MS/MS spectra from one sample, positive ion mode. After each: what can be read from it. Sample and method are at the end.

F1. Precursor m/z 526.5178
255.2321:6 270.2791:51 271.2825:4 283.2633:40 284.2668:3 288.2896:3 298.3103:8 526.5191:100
Composition C33H68NO3+; not identified further. This scan alone may not settle the call. (p = 0.97). It comes off at 22.7 min.
Peak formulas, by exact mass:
  526.5191: precursor
  298.3103: C19H40NO+
  288.2896: C17H38NO2+
  283.2633: C18H35O2+
  270.2791: C17H36NO+
  255.2321: C16H31O2+

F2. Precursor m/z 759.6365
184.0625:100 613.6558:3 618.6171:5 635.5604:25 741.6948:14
Ion formula probably C43H88N2O6P+. This scan alone may not settle the call. It comes off at 21.6 min.

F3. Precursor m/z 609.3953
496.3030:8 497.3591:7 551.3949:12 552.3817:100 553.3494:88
Ion formula probably C38H56O4P+. What was isolated is the M+2 isotope of that ion. It comes off at 21.0 min.

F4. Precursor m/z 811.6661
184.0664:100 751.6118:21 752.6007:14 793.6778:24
Ion formula probably C47H92N2O6P+. This scan alone may not settle the call. It comes off at 22.3 min.

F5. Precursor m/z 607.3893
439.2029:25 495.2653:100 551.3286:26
C38H56O4P+; most likely C38H55O4P as [M+H]+. No structure assigned. (p = 0.88). It comes off at 21.1 min.
Peak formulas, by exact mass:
  551.3286: C34H48O4P+ loss of C4H8
  495.2653: C30H40O4P+
  439.2029: C26H32O4P+
Ranked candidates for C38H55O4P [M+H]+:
  CC(C)(C)c1ccc(OP(=O)(Oc2ccc(C(C)(C)C)cc2C(C)(C)C)Oc2ccc(C(C)(C)C)cc2C(C)(C)C)cc1 (in silico), p=0.16
  (2-tert-butylphenyl) bis(2,4-ditert-butylphenyl) phosphate, CC(C)(C)c1ccc(OP(=O)(Oc2ccccc2C(C)(C)C)Oc2ccc(C(C)(C)C)cc2C(C)(C)C)c(C(C)(C)C)c1, p=0.04
  something else, p=0.80

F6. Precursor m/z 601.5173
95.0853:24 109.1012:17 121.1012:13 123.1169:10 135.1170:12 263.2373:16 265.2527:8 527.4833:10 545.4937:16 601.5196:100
Ion formula probably C39H69O4+. (p = 0.85). It comes off at 22.3 min.
Peak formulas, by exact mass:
  601.5196: precursor
  545.4937: C36H65O3+ loss of C3H4O
  527.4833: C36H63O2+ loss of C3H6O2
  265.2527: C18H33O+
  263.2373: C18H31O+
  135.1170: C10H15+
  123.1169: C9H15+
  121.1012: C9H13+
  109.1012: C8H13+
  95.0853: C7H11+

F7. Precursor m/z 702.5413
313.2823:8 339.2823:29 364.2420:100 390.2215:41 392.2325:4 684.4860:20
Ion formula probably C39H77NO7P+. This scan alone may not settle the call. It comes off at 21.6 min.

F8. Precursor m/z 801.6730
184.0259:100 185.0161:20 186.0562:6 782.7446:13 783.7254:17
Ion formula probably C46H92N2O6P+. What was isolated is the M+2 isotope of that ion. It comes off at 22.6 min.

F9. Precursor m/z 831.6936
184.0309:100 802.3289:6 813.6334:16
C47H96N2O7P+; most likely C47H95N2O7P as [M+H]+. No structure assigned. This scan alone may not settle the call. (p = 0.79). It comes off at 22.4 min.

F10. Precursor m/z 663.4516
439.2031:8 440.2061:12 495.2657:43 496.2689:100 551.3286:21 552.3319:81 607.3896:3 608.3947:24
[M+H]+ of C42H63O4P, probably Tris(2,4-di-tert-butylphenyl)phosphate, CC(C)(C)c1ccc(OP(=O)(Oc2ccc(C(C)(C)C)cc2C(C)(C)C)Oc2ccc(C(C)(C)C)cc2C(C)(C)C)c(C(C)(C)C)c1. It comes off at 21.0 min.

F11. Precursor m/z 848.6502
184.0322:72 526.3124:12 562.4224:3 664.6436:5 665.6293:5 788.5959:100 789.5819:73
Ion formula probably C50H91NO7P+. This scan alone may not settle the call. It comes off at 22.6 min.

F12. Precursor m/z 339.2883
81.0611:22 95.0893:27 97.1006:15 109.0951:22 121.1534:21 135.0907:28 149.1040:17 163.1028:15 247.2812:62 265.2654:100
Composition C21H39O3+; not identified further. This scan alone may not settle the call. Much of the strong signal is not assigned to this ion. It comes off at 22.4 min.

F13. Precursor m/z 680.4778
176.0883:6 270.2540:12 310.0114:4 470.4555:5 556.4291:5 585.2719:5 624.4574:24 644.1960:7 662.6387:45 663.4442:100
Ion formula probably C42H67NO4P+. This ion alone may not settle the call. It comes off at 21.1 min.

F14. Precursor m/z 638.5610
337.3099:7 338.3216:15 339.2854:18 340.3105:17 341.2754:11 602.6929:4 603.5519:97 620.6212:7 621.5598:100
Ion formula probably C39H74NO5+. What was isolated is the M+2 isotope of that ion. It comes off at 22.3 min.

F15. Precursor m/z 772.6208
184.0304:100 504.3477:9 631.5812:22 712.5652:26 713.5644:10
Tentatively the lipid PC O-36:2 (C44H86NO7P, [M+H]+). (p = 0.70). It comes off at 22.5 min.
Peak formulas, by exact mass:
  712.5652: C41H79NO6P+ loss of C3H8O

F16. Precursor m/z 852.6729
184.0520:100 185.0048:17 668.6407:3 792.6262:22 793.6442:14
Likely the lipid PC O-42:5 (C50H92NO7P, [M+H]+). What was isolated is the M+2 isotope of that ion. (p = 0.75). It comes off at 22.7 min.

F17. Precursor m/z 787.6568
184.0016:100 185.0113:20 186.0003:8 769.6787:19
Ion formula probably C45H90N2O6P+. What was isolated is the M+2 isotope of that ion. It comes off at 22.2 min.

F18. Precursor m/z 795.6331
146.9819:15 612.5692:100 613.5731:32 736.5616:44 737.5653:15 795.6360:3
C44H89N2NaO6P+; most likely C44H89N2O6P as [M+Na]+. No structure assigned. Likely class: Sphingolipids. (p = 0.78). It comes off at 22.5 min.
Peak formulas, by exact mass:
  795.6360: precursor
  736.5616: C41H80NNaO6P+ loss of C3H9N
  146.9819: C2H5NaO4P+

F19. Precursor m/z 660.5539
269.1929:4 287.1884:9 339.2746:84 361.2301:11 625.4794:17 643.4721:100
Ion formula probably C41H74NO5+. This scan alone may not settle the call. Much of the strong signal is not assigned to this ion. It comes off at 22.1 min.

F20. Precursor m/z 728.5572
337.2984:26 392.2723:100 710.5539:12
Ion formula probably C41H79NO7P+. Likely class: Glycerophospholipids. This scan alone may not settle the call. (p = 0.83). It comes off at 21.9 min.

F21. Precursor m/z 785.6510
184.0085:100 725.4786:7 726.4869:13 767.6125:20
Ion formula probably C45H90N2O6P+. This scan alone may not settle the call. It comes off at 21.7 min.

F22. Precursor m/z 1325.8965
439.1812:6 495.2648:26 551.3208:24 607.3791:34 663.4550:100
Ion formula probably C84H127O8P2+. This ion alone may not settle the call. Much of the strong signal is not assigned to this ion. It comes off at 21.0 min.

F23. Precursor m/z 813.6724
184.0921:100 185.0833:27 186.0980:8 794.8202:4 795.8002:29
Ion formula probably C47H92N2O6P+. What was isolated is the M+2 isotope of that ion. It comes off at 22.1 min.

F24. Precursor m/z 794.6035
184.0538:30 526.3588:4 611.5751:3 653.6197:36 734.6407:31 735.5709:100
Ion formula probably C46H85NO7P+. This scan alone may not settle the call. It comes off at 21.4 min.

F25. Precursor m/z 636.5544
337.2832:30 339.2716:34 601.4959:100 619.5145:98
Composition C39H74NO5+; not identified further. This scan alone may not settle the call. It comes off at 22.2 min.

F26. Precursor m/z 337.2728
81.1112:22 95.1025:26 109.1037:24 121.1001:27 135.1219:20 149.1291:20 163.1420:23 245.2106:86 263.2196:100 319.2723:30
Ion formula probably C21H37O3+. Much of the strong signal is not assigned to this ion. It comes off at 22.4 min.

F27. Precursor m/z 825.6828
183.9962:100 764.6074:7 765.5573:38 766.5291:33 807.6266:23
Composition C48H94N2O6P+; not identified further. This scan alone may not settle the call. It comes off at 22.7 min.

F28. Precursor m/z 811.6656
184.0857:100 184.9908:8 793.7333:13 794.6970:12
Tentatively the lipid SM 42:3;O2 (C47H91N2O6P, [M+H]+). This scan alone may not settle the call. (p = 0.67). It comes off at 21.9 min.

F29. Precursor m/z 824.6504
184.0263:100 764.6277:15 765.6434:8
Ion formula probably C48H91NO7P+. Much of the strong signal is not assigned to this ion. It comes off at 22.8 min.

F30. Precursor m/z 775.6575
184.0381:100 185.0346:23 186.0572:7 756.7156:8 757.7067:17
Ion formula probably C44H90N2O6P+. What was isolated is the M+2 isotope of that ion. It comes off at 22.5 min.

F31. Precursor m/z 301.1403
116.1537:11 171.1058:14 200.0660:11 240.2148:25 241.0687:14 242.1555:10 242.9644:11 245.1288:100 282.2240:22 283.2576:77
Ion formula probably C16H22NaO4+. This scan alone may not settle the call. It comes off at 22.7 min.

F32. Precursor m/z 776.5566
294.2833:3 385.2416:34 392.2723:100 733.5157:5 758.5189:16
C45H79NO7P+; most likely C45H78NO7P as [M+H]+. No structure assigned. Likely class: Glycerophospholipids. This scan alone may not settle the call. (p = 0.73). It comes off at 21.4 min.
Peak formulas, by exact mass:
  733.5157: C43H74O7P+ loss of C2H5N

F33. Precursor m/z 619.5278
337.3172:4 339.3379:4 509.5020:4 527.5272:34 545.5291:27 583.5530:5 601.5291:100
Likely inorganic or metal-containing ion. (p = 0.80). It comes off at 22.3 min.

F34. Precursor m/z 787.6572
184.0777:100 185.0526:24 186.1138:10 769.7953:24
Ion formula probably C45H90N2O6P+. What was isolated is the M+2 isotope of that ion. It comes off at 21.8 min.

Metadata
Species: Homo sapiens
Study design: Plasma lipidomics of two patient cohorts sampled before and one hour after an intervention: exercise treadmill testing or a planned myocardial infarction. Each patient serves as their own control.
Material: plasma
Extract: modified Folch chloroform/methanol
Method: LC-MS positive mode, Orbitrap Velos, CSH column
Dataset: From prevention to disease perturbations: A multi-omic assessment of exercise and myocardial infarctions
